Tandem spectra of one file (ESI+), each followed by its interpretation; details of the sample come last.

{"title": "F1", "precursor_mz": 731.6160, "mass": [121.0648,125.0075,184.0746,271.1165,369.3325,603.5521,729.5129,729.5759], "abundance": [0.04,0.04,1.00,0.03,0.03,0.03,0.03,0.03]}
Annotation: Best ion formula, uncertain: C41H84N2O6P+. Confidence 0.68. Elutes at 499 s.

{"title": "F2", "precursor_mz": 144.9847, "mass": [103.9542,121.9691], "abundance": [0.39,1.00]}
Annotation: Best ion formula, uncertain: C5H2N2NaS+. A better scan would help confirm this. Some main peaks are unassigned, so the spectrum may be mixed. Elutes at 503 s.

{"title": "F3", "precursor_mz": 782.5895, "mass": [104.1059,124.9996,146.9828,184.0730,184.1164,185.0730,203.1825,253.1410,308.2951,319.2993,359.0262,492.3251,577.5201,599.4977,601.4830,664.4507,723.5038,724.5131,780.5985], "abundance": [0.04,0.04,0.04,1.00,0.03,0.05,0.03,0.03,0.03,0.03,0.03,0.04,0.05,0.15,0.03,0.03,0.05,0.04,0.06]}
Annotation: Tentatively the lipid SM 38:6;O3 (C43H77N2O7P, [M+NH4]+). A better scan would help confirm this. Confidence 0.52. Elutes at 505 s.
Peak assignments: m/z 723.5038 C40H72N2O7P+ (C3H9N lost)

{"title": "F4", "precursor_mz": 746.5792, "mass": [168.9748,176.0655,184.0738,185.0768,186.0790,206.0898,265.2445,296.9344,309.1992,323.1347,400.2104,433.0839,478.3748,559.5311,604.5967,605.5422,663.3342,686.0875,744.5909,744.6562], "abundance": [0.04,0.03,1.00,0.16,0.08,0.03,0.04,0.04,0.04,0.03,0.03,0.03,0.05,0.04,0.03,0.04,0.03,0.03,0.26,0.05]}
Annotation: Likely formula C41H80NO8P ([M+H]+, ion C41H81NO8P+). Likely class: Glycerophospholipids. Confidence 0.74. Elutes at 507 s.
Peak assignments: m/z 184.0738 C5H15NO4P+

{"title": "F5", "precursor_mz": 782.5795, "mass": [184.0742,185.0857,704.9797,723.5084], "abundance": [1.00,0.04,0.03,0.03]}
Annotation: Tentatively the lipid PC 36:4 (C44H80NO8P, [M+H]+). Confidence 0.64. Elutes at 507 s.
Peak assignments: m/z 184.0742 C5H15NO4P+

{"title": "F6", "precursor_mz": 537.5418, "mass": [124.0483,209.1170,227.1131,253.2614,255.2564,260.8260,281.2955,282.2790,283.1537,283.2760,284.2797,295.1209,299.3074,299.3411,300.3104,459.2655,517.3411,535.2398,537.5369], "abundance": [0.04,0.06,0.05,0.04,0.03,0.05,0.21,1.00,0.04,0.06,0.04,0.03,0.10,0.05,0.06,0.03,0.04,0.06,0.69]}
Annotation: Tentatively N-[2-(hexadecanoylamino)ethyl]hexadecanamide, CCCCCCCCCCCCCCCC(=O)NCCNC(=O)CCCCCCCCCCCCCCC or a related isomer (C34H68N2O2, [M+H]+). Confidence 0.54. Elutes at 510 s.
Peak assignments: m/z 537.5369 precursor; m/z 299.3411 C19H43N2+; m/z 299.3074 C18H39N2O+; m/z 283.2760 C17H35N2O+; m/z 282.2790 C18H36NO+; m/z 281.2955 C18H37N2+
Candidates for C34H68N2O2 [M+H]+, with the chance of each: N-[2-(hexadecanoylamino)ethyl]hexadecanamide, CCCCCCCCCCCCCCCC(=O)NCCNC(=O)CCCCCCCCCCCCCCC, p=54%; other, p=46%

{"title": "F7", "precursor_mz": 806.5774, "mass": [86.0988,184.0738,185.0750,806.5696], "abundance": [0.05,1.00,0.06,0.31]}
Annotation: Likely formula C46H80NO8P ([M+H]+, ion C46H81NO8P+). Confidence 0.91. Elutes at 512 s.
Peak assignments: m/z 806.5696 precursor; m/z 184.0738 C5H15NO4P+

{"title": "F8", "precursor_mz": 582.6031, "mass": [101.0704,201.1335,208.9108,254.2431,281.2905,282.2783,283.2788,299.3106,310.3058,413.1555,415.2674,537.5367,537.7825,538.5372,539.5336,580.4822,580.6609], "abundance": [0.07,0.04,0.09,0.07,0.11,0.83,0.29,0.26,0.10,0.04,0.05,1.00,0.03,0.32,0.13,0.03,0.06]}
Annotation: Best ion formula, uncertain: C36H76N3O2+. This ion alone may not settle the call. Confidence 0.59. Elutes at 516 s.
Peak assignments: m/z 537.5367 C34H69N2O2+ (C2H7N lost); m/z 282.2783 C18H36NO+; m/z 101.0704 C4H9N2O+

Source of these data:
Source: Homo sapiens
Acquired on: maXis
Preparation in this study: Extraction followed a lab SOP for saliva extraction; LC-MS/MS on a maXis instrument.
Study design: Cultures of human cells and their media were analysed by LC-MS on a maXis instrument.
Material: cell culture
Method: maXis
Dataset: Human cell cultures
Accession: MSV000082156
